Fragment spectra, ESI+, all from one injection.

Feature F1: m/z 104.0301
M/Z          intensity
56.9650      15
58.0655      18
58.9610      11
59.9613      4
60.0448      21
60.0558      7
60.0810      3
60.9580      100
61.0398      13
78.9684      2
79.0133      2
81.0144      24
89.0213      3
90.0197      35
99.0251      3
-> No annotation. Eluted at 7.5 min. Energy setting: 40.

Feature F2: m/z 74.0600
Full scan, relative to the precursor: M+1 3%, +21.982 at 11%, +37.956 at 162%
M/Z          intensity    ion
56.0498      32           C3H6N+
57.0338      5            C3H5O+
57.0702      2
58.0290      1
74.0601      100          C3H8NO+ precursor
-> [M+H]+ of C3H7NO; best candidate, uncertain: Aminoacetone, CC(=O)CN. Eluted at 7.6 min. Energy setting: 40.
Candidates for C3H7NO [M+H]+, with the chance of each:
- Aminoacetone, CC(=O)CN (0.52)
- something else (0.48)

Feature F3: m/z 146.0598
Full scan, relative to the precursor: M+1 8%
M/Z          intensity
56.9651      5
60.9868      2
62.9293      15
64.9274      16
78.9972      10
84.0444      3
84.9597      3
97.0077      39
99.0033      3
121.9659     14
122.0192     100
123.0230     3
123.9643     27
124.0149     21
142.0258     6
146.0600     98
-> Ion formula probably C9H8NO+. Some main peaks are unassigned, so the spectrum may be mixed. Eluted at 7.6 min. Energy setting: 40.

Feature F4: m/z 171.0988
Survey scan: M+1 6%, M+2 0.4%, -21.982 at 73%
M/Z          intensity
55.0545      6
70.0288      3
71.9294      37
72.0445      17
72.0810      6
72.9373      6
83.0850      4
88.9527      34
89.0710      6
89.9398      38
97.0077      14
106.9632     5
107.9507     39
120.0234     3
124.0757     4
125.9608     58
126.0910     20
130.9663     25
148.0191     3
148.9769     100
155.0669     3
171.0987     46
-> Composition C7H16NaO3+; not identified further. Another ion of the same compound would help confirm this. Some main peaks are unassigned, so the spectrum may be mixed. Eluted at 7.6 min. Energy setting: 40.

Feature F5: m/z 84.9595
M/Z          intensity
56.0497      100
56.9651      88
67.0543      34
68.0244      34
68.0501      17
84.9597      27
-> Precursor loses CO to 56.9651. Eluted at 7.6 min. Energy setting: 40.

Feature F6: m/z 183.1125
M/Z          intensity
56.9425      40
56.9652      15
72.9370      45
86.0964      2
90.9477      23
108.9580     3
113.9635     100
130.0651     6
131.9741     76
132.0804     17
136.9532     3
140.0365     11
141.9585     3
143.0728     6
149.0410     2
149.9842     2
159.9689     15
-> Reads as inorganic or metal-containing ion. The spectrum may be mixed. Eluted at 7.6 min. Energy setting: 40.

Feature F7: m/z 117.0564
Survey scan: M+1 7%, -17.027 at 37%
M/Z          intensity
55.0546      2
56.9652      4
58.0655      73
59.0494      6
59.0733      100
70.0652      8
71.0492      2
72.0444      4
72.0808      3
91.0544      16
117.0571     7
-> Unassigned. Eluted at 7.6 min. Energy setting: 40.

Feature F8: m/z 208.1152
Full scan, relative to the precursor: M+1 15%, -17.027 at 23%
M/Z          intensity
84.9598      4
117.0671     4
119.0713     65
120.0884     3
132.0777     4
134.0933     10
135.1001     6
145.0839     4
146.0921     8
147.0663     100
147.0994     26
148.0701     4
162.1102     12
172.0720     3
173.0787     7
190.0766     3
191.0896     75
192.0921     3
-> Precursor loses NH3 to 191.0896, CH2O2 to 162.1102. Eluted at 7.6 min. Energy setting: 40.

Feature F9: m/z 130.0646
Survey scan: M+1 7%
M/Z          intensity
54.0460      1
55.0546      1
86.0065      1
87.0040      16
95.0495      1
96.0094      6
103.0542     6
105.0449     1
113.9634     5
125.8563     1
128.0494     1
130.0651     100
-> Composition C9H8N+; not identified further. Possibly formed in the source. Eluted at 7.6 min. Energy setting: 40.

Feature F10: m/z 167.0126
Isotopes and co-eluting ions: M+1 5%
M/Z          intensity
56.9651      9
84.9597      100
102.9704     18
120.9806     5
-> Reads as inorganic or metal-containing ion. Eluted at 7.6 min. Energy setting: 40.

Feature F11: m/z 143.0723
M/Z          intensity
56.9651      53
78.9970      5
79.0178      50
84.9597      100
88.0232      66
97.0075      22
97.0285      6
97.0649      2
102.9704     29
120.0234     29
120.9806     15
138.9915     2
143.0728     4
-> Unassigned. The spectrum may be mixed. Eluted at 7.6 min. Energy setting: 40.

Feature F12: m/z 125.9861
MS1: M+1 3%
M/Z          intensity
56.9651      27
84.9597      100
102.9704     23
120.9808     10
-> Probably not a sample metabolite as such: calcium adduct ion, CaC3H4NO2+. Eluted at 7.7 min. Energy setting: 40.

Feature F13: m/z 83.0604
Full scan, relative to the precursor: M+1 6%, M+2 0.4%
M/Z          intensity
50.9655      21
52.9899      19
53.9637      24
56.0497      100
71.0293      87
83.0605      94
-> Ion formula probably C4H7N2+. Eluted at 7.7 min. Energy setting: 40.

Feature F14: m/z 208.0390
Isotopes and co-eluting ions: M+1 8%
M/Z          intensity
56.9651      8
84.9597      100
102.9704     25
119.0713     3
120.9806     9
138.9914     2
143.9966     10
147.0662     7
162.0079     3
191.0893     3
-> Reads as inorganic or metal-containing ion. Eluted at 7.7 min. Energy setting: 40.

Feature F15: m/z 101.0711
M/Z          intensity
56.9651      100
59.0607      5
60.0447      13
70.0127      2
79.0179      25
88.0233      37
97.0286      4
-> Ion formula probably C4H9N2O+. Another ion of the same compound would help confirm this. Some main peaks are unassigned, so the spectrum may be mixed. The spectrum may be mixed. Eluted at 7.7 min. Energy setting: 40.

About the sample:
Organism: Canis lupus familiaris
MS platform: Thermo Q Exactive Orbitrap
This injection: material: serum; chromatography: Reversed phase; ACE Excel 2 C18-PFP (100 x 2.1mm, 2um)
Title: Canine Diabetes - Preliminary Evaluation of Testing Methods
